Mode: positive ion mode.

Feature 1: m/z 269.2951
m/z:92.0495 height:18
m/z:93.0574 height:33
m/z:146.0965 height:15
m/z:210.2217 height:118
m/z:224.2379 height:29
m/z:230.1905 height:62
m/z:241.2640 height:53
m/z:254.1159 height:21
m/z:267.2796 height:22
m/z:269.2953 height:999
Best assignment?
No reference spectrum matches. Formula: undetermined. Mass differences fit C2H4 to 241.2640, C2H7N to 224.2379, C3H9N to 210.2217. Observed at 336 s.

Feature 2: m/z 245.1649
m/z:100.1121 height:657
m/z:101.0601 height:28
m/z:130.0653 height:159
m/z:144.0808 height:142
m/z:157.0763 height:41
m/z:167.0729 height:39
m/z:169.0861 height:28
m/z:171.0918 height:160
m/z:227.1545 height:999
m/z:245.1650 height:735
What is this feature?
Tentatively 1-(1H-indol-3-yl)-2-(3-methylbutylamino)ethanone, CC(C)CCNCC(=O)c1c[nH]c2ccccc12 (C15H20N2O, [M+H]+). Observed at 338 s.
Annotated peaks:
  245.1650 precursor
  227.1545 C15H19N2+
  171.0918 C11H11N2+
  157.0763 C10H9N2+
  144.0808 C10H10N+
  130.0653 C9H8N+
  100.1121 C6H14N+
Possible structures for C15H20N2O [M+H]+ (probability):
  0.50 1-(1H-indol-3-yl)-2-(3-methylbutylamino)ethanone, CC(C)CCNCC(=O)c1c[nH]c2ccccc12
  0.19 1-(1H-indol-3-yl)-2-(pentylamino)ethanone, CCCCCNCC(=O)c1c[nH]c2ccccc12
  0.31 none of these

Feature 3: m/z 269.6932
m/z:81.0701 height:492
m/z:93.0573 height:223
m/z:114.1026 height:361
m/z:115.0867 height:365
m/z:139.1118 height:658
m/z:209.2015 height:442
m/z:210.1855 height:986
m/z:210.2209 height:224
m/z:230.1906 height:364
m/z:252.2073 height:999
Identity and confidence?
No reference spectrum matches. Formula: undetermined. Observed at 338 s.

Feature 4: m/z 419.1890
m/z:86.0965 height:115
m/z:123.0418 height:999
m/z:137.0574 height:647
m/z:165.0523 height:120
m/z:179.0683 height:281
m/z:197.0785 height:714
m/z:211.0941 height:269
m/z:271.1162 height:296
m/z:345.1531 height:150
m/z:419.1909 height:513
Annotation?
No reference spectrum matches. Formula: undetermined. Small ions: 86.0965 C5H12N+. Observed at 339 s.

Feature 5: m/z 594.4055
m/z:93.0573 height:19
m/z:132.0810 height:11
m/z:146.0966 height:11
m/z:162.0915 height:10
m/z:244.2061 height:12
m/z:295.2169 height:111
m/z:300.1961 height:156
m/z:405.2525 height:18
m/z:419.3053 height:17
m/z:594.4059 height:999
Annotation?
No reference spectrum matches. Formula: undetermined. Small ions: 146.0966 C10H12N+, 132.0810 C9H10N+. Observed at 340 s.

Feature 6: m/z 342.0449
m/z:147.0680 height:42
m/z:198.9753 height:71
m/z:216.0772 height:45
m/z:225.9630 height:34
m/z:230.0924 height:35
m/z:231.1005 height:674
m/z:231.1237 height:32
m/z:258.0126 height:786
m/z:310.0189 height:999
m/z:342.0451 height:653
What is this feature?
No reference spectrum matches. Formula candidates: C13H17BrN3O3+, score 0.28. Mass differences fit CH4O to 310.0189. Observed at 340 s.

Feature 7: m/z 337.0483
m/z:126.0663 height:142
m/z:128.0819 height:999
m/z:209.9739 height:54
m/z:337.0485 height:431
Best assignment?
Best ion formula, uncertain: C14H16BrN4O+. What was isolated is the M+2 isotope of that ion. Observed at 340 s.

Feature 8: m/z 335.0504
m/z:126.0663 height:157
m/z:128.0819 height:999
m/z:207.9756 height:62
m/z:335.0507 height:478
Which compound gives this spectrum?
Likely formula C14H15BrN4O ([M+H]+, ion C14H16BrN4O+). Observed at 340 s.
Annotated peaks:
  335.0507 precursor
  207.9756 C9H7BrN+
  128.0819 C5H10N3O+
  126.0663 C5H8N3O+
Possible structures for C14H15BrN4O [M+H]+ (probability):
  0.16 CN1C(=N)N(C)C(Cc2c[nH]c3cc(Br)ccc23)C1=O
  0.14 CN=C1NC(Cc2c[nH]c3cc(Br)ccc23)C(=O)N1C
  0.70 none of these

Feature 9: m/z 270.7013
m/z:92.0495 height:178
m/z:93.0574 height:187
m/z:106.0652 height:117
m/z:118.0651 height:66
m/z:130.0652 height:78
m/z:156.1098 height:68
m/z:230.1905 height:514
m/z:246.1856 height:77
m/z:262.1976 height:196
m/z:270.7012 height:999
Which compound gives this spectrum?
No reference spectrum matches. Formula: undetermined. Observed at 341 s.

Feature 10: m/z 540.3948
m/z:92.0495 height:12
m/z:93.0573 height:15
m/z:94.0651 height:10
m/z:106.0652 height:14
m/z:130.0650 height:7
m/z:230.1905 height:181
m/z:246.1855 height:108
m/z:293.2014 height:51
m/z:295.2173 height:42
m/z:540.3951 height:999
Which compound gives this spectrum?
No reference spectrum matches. Formula candidates: C36H50N3O+, score 0.21. Small ions: 106.0652 C7H8N+, 94.0651 C6H8N+, 92.0495 C6H6N+. Observed at 344 s.

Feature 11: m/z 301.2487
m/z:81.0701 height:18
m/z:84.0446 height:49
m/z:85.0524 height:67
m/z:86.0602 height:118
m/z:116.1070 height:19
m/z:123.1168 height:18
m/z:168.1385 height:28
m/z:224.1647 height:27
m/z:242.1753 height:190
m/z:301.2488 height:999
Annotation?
Best ion formula, uncertain: C16H33N2O3+. Observed at 345 s.
Annotated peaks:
  301.2488 precursor
  242.1753 C13H24NO3+
  224.1647 C13H22NO2+
  168.1385 C10H18NO+
  123.1168 C9H15+
  116.1070 C6H14NO+
  86.0602 C4H8NO+
  84.0446 C4H6NO+
  81.0701 C6H9+

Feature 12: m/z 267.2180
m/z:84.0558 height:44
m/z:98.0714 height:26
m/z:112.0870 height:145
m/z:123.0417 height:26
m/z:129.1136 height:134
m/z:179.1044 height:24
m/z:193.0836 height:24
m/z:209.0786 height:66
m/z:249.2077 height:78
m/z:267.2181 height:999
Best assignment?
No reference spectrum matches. Formula candidates: C14H27N4O+, score 0.85. If right, neutral C14H26N4O, [M+H]+. Under C14H27N4O+: peaks explained: 249.2077 C14H25N4+, 129.1136 C5H13N4+, 112.0870 C5H10N3+, 98.0714 C4H8N3+, 84.0558 C3H6N3+. Mass differences fit H2O to 249.2077. Observed at 350 s.

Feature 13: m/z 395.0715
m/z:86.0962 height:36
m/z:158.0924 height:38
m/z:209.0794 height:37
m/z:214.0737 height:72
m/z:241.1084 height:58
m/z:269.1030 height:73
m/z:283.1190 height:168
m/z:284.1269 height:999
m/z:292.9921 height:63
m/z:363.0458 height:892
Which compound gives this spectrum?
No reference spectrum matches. Formula candidates: C16H20BrN4O3+, score 0.16. Mass differences fit CH4O to 363.0458. Observed at 352 s.

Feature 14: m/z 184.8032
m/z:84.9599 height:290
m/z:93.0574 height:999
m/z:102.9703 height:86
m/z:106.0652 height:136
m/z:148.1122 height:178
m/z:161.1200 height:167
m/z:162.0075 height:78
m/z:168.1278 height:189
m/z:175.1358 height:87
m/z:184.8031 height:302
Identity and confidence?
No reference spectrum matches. Formula: undetermined. Observed at 356 s.

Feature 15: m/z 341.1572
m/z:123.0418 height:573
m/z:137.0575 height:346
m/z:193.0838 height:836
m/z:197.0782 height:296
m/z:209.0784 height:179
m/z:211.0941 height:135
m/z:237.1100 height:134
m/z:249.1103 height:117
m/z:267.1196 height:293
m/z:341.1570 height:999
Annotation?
Likely formula C15H26O7 ([M+Na]+, ion C15H26NaO7+). Observed at 357 s.
Annotated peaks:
  341.1570 precursor
  267.1196 C12H20NaO5+
  249.1103 C12H18NaO4+
  237.1100 C11H18NaO4+
  211.0941 C9H16NaO4+
  209.0784 C9H14NaO4+
  197.0782 C8H14NaO4+
  193.0838 C9H14NaO3+
  137.0575 C6H10NaO2+
  123.0418 C5H8NaO2+

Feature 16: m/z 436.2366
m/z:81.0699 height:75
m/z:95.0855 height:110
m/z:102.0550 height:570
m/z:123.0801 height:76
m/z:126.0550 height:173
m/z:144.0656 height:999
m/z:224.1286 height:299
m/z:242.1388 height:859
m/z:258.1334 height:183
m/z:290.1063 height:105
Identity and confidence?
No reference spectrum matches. Formula candidates: C20H38NO7S+, score 0.47. Small ions: 144.0656 C6H10NO3+, 126.0550 C6H8NO2+, 123.0801 C8H11O+, 102.0550 C4H8NO2+, 95.0855 C7H11+, 81.0699 C6H9+. Observed at 360 s.

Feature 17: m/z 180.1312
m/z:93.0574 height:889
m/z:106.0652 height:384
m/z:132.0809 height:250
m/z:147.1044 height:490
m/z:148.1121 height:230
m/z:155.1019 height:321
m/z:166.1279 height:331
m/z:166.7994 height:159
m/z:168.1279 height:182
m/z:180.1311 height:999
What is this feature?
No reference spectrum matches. Formula: undetermined. Observed at 362 s.

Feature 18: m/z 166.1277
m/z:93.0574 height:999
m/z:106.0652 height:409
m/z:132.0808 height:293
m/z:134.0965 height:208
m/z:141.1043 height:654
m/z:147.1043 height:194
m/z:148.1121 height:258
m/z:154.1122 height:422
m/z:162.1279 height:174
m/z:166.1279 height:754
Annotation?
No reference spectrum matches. Formula: undetermined. Observed at 362 s.

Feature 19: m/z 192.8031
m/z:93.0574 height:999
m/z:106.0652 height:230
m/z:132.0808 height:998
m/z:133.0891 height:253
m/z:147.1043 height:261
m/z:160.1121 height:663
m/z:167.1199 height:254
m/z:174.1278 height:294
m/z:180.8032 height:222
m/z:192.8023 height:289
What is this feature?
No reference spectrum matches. Formula: undetermined. Observed at 364 s.

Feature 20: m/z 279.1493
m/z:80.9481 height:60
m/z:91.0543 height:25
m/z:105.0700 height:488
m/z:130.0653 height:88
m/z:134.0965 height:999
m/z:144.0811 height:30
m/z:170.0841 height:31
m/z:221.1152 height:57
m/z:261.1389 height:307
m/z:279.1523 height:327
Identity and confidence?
Likely 1-(1H-indol-3-yl)-2-(2-phenylethylamino)ethanone, O=C(CNCCc1ccccc1)c1c[nH]c2ccccc12 (C18H18N2O, [M+H]+). Observed at 365 s.
Annotated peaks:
  279.1523 precursor
  261.1389 C18H17N2+
  134.0965 C9H12N+
  130.0653 C9H8N+ indolylmethyl (quinolinium)
  105.0700 C8H9+
Possible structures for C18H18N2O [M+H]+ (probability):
  0.74 1-(1H-indol-3-yl)-2-(2-phenylethylamino)ethanone, O=C(CNCCc1ccccc1)c1c[nH]c2ccccc12
  0.26 none of these

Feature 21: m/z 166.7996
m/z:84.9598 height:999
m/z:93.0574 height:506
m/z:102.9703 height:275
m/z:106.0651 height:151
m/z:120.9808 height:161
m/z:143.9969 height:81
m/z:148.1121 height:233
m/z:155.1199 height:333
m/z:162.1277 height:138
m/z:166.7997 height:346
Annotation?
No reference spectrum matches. Formula: undetermined. Observed at 366 s.

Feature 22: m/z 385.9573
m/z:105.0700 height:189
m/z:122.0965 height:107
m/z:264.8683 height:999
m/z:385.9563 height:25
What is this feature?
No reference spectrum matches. Formula: undetermined. Small ions: 122.0965 C8H12N+, 105.0700 C8H9+. Observed at 366 s.

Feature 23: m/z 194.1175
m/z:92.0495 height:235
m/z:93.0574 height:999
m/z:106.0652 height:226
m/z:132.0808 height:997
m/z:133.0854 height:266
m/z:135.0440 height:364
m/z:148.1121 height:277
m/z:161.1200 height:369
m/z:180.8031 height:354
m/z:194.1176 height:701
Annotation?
Likely formula C11H15NO2 ([M+H]+, ion C11H16NO2+). Observed at 367 s.
Annotated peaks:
  194.1176 precursor
  148.1121 C10H14N+
  135.0440 C8H7O2+
  132.0808 C9H10N+
  106.0652 C7H8N+
  93.0574 C6H7N+•
  92.0495 C6H6N+

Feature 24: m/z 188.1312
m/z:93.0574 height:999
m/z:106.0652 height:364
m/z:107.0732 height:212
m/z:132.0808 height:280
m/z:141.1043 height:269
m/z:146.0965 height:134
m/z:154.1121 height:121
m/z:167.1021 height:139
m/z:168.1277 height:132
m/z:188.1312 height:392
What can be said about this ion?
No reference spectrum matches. Formula: undetermined. Small ions: 146.0965 C10H12N+, 132.0808 C9H10N+. Observed at 370 s.

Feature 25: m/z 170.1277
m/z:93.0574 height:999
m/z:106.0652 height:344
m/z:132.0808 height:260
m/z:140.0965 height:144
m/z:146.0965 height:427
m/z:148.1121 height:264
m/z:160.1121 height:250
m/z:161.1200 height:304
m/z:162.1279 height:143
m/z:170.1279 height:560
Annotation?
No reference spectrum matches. Formula: undetermined. Observed at 376 s.

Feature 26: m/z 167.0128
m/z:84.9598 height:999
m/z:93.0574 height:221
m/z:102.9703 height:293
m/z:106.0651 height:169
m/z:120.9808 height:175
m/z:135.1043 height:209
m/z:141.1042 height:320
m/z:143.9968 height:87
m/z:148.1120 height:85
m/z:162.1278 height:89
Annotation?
Likely inorganic or metal-containing ion. A better scan would help confirm this. Observed at 376 s.

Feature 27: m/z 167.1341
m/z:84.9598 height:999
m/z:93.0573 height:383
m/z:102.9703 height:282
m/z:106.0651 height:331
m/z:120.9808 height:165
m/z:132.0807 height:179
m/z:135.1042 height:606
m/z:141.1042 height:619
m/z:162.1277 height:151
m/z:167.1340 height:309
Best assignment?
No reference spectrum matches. Formula: undetermined. Observed at 377 s.

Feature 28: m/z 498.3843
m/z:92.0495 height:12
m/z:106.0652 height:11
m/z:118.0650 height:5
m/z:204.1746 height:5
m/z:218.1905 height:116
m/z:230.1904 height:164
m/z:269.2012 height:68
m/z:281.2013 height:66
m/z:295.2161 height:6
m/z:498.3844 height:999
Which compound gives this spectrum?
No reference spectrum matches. Formula candidates: C34H48N3+, score 0.32. Small ions: 106.0652 C7H8N+, 92.0495 C6H6N+. Observed at 379 s.

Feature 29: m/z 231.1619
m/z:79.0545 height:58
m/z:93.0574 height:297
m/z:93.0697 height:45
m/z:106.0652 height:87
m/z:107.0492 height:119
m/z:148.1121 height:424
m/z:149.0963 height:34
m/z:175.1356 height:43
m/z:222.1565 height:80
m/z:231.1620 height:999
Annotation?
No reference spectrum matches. Formula: undetermined. Small ions: 148.1121 C10H14N+, 106.0652 C7H8N+. Observed at 382 s.

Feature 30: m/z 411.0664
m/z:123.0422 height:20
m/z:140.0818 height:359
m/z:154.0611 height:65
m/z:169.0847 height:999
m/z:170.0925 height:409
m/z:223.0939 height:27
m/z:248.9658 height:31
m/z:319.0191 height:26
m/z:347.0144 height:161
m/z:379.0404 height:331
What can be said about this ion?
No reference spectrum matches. Formula candidates: C10H16N6O10P+, score 0.18. Mass differences fit CH4O to 379.0404. Small ions: 170.0925 C7H12N3O2+, 154.0611 C6H8N3O2+, 140.0818 C6H10N3O+. Observed at 385 s.

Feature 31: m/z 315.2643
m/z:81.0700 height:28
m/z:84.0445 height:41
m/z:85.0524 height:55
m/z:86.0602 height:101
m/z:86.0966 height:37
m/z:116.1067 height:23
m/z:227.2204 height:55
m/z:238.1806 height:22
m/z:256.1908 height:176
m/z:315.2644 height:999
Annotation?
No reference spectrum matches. Formula candidates: C17H35N2O3+, score 0.53. If right, neutral C17H34N2O3, [M+H]+. Under C17H35N2O3+: peaks explained: 256.1908 C14H26NO3+, 238.1806 C14H24NO2+, 116.1067 C6H14NO+, 86.0966 C5H12N+, 86.0602 C4H8NO+, 84.0445 C4H6NO+, 81.0700 C6H9+. Mass differences fit C3H9N to 256.1908. Observed at 387 s.

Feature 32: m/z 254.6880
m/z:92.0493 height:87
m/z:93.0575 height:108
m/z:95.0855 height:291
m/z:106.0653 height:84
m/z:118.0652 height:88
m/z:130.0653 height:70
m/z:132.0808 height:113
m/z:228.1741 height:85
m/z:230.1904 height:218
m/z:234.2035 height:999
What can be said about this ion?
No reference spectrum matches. Formula: undetermined. Observed at 387 s.

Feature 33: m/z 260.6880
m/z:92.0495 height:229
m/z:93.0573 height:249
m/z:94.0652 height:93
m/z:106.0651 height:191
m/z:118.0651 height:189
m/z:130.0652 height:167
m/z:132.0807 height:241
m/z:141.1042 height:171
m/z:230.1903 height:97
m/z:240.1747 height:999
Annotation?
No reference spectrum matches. Formula: undetermined. Observed at 388 s.

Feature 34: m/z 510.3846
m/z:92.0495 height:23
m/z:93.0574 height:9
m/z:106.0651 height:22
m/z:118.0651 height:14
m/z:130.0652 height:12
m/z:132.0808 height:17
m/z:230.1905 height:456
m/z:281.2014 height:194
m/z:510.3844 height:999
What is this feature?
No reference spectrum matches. Formula candidates: C35H48N3+, score 0.61. If right, neutral C35H47N3, [M+H]+. Under C35H48N3+: assigned ions: 281.2014 C19H25N2+, 230.1905 C16H24N+, 106.0651 C7H8N+, 92.0495 C6H6N+. Observed at 396 s.

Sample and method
Organism listed for the study: Coral
Mass spectrometer: Q Exactive
Project: Coral Organelles
